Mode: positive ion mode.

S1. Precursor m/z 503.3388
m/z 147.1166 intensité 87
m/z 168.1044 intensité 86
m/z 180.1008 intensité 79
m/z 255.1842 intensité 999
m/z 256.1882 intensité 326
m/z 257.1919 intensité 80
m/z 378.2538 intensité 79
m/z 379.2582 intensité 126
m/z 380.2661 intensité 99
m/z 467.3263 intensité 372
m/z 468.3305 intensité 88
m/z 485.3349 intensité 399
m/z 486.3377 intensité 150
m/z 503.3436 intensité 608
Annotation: By mass alone: 147.1166 C11H15+. Formula: undetermined. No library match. RT = 5.2 min

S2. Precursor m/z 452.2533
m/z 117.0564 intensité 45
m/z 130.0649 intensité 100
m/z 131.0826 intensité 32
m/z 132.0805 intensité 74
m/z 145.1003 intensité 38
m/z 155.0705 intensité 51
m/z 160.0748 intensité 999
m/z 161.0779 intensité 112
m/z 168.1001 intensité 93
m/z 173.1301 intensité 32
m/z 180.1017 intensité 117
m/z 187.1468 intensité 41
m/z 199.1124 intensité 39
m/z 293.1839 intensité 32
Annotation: Ion formula probably C26H34N3O4+. Estimated probability 0.81. RT = 5.3 min.
Fragment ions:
  130.0649 C9H8N+
  132.0805 C9H10N+
  155.0705 C8H11O3+
  160.0748 C10H10NO+
  180.1017 C10H14NO2+
  187.1468 C14H19+

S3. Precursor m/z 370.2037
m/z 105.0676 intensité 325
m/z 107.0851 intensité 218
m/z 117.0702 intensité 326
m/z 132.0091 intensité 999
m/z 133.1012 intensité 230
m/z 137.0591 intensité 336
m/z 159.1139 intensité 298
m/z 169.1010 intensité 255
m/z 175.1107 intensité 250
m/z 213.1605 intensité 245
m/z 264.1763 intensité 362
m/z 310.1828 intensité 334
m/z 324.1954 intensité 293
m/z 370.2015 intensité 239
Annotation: Ion formula probably C19H32NO4S+. RT = 5.3 min

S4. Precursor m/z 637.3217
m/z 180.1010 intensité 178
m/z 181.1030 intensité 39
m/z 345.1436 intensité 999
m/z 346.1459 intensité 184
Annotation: Ion formula probably C34H45N4O8+. Estimated probability 0.64. RT = 5.3 min.
Fragment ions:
  180.1010 C10H14NO2+
  345.1436 C18H21N2O5+

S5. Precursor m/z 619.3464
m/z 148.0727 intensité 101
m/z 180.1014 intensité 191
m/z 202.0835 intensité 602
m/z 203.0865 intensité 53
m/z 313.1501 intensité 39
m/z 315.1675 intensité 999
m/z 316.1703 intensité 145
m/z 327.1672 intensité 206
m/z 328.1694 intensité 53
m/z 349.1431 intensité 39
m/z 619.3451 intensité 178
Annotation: [M+Na]+ of C33H48N4O6, probably Stercobilinogen, CCC1C(=O)NC(Cc2[nH]c(Cc3[nH]c(CC4NC(=O)C(C)C4CC)c(C)c3CCC(=O)O)c(CCC(=O)O)c2C)C1C. Estimated probability 0.76. RT = 5.4 min.
Fragment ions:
  148.0727 C7H11NNaO+
  180.1014 C10H14NO2+
  202.0835 C10H13NNaO2+
  315.1675 C16H24N2NaO3+
  327.1672 C17H24N2NaO3+
  619.3451 C33H48N4NaO6+ precursor
Possible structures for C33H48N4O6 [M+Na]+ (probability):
  Stercobilinogen, CCC1C(=O)NC(Cc2[nH]c(Cc3[nH]c(CC4NC(=O)C(C)C4CC)c(C)c3CCC(=O)O)c(CCC(=O)O)c2C)C1C 76%
  something else 24%

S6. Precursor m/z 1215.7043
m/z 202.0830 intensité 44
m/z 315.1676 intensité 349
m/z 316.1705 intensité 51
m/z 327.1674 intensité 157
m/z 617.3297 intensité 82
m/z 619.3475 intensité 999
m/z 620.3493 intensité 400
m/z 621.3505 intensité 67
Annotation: Ion formula probably C66H96N8NaO12+. Some main peaks are unassigned, so the spectrum may be mixed. RT = 5.4 min

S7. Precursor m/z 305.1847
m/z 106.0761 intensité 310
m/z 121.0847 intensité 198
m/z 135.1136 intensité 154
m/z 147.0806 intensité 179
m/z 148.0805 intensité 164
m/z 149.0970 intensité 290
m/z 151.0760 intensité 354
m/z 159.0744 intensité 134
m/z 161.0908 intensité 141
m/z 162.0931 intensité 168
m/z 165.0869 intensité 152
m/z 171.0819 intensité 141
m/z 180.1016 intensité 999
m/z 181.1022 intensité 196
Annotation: By mass alone: 161.0908 C6H13N2O3+. Formula: undetermined. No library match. RT = 5.5 min

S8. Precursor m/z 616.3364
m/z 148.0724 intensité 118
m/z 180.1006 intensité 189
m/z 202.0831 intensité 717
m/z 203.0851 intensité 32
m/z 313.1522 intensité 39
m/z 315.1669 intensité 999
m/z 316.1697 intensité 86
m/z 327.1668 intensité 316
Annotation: Tentative formulas, best first: C36H46N3O6+ 0.10. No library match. RT = 5.5 min

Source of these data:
Sample origin: Homo sapiens
Instrument: maXis (Bruker Daltonics maXis series)
Study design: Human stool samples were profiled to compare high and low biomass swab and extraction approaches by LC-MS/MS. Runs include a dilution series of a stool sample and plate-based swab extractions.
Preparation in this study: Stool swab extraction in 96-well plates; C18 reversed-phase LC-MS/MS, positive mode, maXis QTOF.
Material: human stool
Dose: dilution factor 2
Dataset: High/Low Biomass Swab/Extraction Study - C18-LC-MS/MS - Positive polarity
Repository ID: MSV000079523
